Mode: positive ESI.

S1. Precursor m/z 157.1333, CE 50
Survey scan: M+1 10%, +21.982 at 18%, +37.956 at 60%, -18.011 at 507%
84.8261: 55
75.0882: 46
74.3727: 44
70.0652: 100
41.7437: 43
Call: The ion is C8H17N2O+. A better scan would help confirm this. Much of the strong signal is not assigned to this ion. Retention 8.7 min.

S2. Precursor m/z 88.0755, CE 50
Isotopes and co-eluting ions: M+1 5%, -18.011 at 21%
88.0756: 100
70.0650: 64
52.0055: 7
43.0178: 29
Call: C4H10NO+; most likely C4H9NO as [M+H]+. No structure assigned. Retention 8.7 min.
Fragment ions: 88.0756 = C4H10NO+ precursor; 70.0650 = C4H8N+ (loss of H2O); 43.0178 = C2H3O+ (loss of C2H7N)

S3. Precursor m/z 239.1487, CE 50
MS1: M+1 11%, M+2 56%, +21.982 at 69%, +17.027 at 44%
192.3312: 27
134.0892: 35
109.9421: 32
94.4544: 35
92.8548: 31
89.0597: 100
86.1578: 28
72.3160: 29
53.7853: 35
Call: C10H23O6+; most likely C10H22O6 as [M+H]+. No structure assigned. Much of the strong signal is not assigned to this ion. Retention 8.7 min.

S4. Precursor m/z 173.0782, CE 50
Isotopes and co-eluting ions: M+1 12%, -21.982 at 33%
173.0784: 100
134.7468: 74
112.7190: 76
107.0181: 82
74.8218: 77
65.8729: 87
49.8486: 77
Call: The ion is C6H14NaO4+. This ion alone may not settle the call. Much of the strong signal is not assigned to this ion. Retention 8.7 min.

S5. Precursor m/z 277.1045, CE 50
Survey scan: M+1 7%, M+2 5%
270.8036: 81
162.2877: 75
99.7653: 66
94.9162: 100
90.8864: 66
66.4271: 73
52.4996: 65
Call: Best ion formula, uncertain: C10H22KO6+. This ion alone may not settle the call. Much of the strong signal is not assigned to this ion. Retention 8.7 min.

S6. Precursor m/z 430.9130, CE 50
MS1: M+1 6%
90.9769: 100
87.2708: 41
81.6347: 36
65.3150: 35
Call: Reads as salt cluster ion (C6H6O12Na7+). A better scan would help confirm this. Retention 8.7 min.

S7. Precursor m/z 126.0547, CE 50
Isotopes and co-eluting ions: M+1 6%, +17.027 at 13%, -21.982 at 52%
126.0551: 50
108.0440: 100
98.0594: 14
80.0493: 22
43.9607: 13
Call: C6H8NO2+; most likely C6H7NO2 as [M+H]+. No structure assigned. Retention 8.7 min.
Fragment ions: 126.0551 = C6H8NO2+ precursor; 108.0440 = C6H6NO+ (loss of H2O); 98.0594 = C5H8NO+ (loss of CO); 80.0493 = C5H6N+ (loss of CH2O2)

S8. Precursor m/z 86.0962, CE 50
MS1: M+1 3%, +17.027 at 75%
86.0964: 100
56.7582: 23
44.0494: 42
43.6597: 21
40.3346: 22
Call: The ion is C5H12N+. A better scan would help confirm this. Retention 8.7 min.

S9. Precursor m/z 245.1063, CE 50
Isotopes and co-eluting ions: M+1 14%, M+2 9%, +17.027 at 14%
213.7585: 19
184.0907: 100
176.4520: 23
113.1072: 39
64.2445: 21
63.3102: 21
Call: The ion is C9H17N4O2S+. A better scan would help confirm this. Retention 8.7 min.
Fragment ions: 184.0907 = C8H14N3S+ (loss of CH3NO2); 113.1072 = C6H13N2+

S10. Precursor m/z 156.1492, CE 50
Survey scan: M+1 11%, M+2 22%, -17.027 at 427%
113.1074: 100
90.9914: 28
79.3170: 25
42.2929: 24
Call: C8H18N3+; most likely C8H17N3 as [M+H]+. No structure assigned. A better scan would help confirm this. Retention 8.7 min.
Fragment ions: 113.1074 = C6H13N2+ (loss of C2H5N)

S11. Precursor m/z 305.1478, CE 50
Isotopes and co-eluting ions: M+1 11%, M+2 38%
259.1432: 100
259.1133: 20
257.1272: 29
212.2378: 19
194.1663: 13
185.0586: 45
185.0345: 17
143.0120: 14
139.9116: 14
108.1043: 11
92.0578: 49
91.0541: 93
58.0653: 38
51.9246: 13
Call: Mass differences fit CH2O2 to 259.1432. Low-mass fragments fit 91.0541 C7H7+, 58.0653 C3H8N+. Often a marker: 91.0541 (benzyl or tropylium); isomers are possible. No formula scored well. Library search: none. Retention 8.8 min.

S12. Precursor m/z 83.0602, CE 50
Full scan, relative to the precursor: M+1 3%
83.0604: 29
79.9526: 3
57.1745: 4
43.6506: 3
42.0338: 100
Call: The ion is C4H7N2+. A better scan would help confirm this. Retention 8.8 min.
Fragment ions: 83.0604 = C4H7N2+ precursor; 42.0338 = C2H4N+ (loss of C2H3N)

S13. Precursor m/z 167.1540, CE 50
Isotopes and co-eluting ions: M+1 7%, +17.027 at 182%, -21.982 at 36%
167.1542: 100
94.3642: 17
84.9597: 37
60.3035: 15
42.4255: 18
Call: The ion is C10H19N2+. A better scan would help confirm this. Retention 8.8 min.

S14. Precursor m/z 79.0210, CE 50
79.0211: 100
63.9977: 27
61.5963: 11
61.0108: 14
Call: [M+H]+ of C2H6OS: Dimethyl sulfoxide, C[S+](C)[O-]. Retention 8.8 min.
Fragment ions: 79.0211 = C2H7OS+ precursor; 61.0108 = C2H5S+ (loss of H2O)
Ranked candidates for C2H6OS [M+H]+: Dimethyl sulfoxide, C[S+](C)[O-]: 0.90; other: 0.10

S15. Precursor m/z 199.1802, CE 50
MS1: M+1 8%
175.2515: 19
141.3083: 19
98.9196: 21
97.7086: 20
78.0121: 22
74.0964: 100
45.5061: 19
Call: C11H23N2O+; most likely C11H22N2O as [M+H]+. No structure assigned. Much of the strong signal is not assigned to this ion. Retention 8.8 min.

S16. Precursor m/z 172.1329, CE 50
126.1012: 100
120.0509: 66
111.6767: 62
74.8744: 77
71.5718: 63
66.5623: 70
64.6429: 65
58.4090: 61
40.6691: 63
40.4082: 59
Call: The ion is C9H18NO2+. Much of the strong signal is not assigned to this ion. The spectrum may be mixed. Retention 8.8 min.

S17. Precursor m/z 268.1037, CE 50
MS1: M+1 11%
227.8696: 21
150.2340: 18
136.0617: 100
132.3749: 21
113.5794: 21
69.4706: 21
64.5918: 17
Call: The ion is C10H14N5O4+. A better scan would help confirm this. Much of the strong signal is not assigned to this ion. Retention 8.8 min.

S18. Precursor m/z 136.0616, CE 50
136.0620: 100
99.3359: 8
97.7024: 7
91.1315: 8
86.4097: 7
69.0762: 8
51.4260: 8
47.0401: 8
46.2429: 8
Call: Best ion formula, uncertain: C5H6N5+. A better scan would help confirm this. Retention 8.8 min.

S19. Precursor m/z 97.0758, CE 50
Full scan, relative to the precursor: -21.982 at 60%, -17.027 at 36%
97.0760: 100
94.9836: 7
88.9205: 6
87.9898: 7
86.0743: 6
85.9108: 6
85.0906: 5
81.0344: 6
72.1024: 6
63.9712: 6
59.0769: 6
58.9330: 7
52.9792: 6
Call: The ion is C5H9N2+. A better scan would help confirm this. Retention 8.8 min.

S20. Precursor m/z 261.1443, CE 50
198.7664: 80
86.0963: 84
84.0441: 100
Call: Best ion formula, uncertain: C11H21N2O5+. The spectrum may be mixed. Retention 8.8 min.
Fragment ions: 86.0963 = C5H12N+; 84.0441 = C4H6NO+
Ranked candidates for C11H20N2O5 [M+H]+: gamma-Glu-Ile, CCC(C)C(NC(=O)CCC(N)C(=O)O)C(=O)O: 0.28; 2-[[(4S)-4-amino-4-carboxybutanoyl]amino]hexanoic acid, CCCCC(NC(=O)CCC(N)C(=O)O)C(=O)O: 0.08; Glu-Leu, CC(C)CC(NC(=O)C(N)CCC(=O)O)C(=O)O: 0.07; gamma-Glutamylleucine, CC(C)CC(NC(=O)CCC(N)C(=O)O)C(=O)O: 0.03; other: 0.54

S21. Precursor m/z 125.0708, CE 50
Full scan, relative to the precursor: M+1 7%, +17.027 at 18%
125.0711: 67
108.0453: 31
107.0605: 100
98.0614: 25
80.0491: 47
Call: Tentatively 2,4-diaminophenol, Nc1ccc(O)c(N)c1 (C6H8N2O, [M+H]+). Class: Phenols. Retention 8.8 min.
Fragment ions: 125.0711 = C6H9N2O+ precursor; 107.0605 = C6H7N2+ (loss of H2O); 80.0491 = C5H6N+ (loss of CH3NO)
Ranked candidates for C6H8N2O [M+H]+: 2,4-diaminophenol, Nc1ccc(O)c(N)c1: 0.65; amino(pyridin-2-yl)methanol, NC(O)c1ccccn1: 0.05; other: 0.30

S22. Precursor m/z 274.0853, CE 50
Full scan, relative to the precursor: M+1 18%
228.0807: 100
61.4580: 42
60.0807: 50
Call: Best ion formula, uncertain: C10H16N3O4S+. A better scan would help confirm this. Retention 8.8 min.
Fragment ions: 228.0807 = C9H14N3O2S+ (loss of CH2O2); 60.0807 = C3H10N+

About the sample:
Species: Homo sapiens (uninfected)
Mass spectrometer: Thermo Orbitrap Exploris 240
Run details: material: red blood cells; treatment: vehicle (DMSO); health: uninfected; time: 8 h; chromatography: HILIC; Atlantis Premier BEH Z-HILIC (100 x 2.1mm, 1.7um)
Data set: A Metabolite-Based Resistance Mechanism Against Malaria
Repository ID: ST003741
